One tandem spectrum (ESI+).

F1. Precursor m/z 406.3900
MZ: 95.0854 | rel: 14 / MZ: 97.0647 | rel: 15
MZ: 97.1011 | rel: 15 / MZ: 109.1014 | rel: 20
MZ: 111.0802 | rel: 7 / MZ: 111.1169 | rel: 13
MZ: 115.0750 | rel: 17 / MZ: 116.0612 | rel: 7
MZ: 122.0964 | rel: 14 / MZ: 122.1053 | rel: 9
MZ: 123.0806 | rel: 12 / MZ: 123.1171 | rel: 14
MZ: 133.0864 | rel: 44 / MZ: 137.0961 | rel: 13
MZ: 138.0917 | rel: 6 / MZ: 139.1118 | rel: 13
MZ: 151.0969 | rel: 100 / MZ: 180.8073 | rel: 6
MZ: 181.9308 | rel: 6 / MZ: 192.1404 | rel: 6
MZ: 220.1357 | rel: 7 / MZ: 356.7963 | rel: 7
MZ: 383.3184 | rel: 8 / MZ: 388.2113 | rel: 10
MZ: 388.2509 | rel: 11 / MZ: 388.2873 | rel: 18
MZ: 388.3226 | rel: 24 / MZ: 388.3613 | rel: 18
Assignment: By mass alone: 133.0864 C6H13O3+, 123.1171 C9H15+, 122.0964 C8H12N+, 111.1169 C8H15+, 109.1014 C8H13+, 97.1011 C7H13+, 95.0854 C7H11+. Often a marker: 133.0864 (polyethylene glycol unit); isomers are possible. Formula: undetermined. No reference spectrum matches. Retention time: 10.9 min.

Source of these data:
Organism or sample type: Homo sapiens
Mass spectrometer: LTQ Orbitrap Velos
Preparation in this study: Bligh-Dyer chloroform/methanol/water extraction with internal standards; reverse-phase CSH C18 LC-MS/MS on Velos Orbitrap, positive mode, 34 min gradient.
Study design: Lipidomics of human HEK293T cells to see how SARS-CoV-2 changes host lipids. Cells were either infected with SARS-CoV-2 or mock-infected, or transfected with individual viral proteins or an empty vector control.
Run details: material: cells; strain: HEK293T-ACE2; treatment: mock infection; time: 24 h
Dataset: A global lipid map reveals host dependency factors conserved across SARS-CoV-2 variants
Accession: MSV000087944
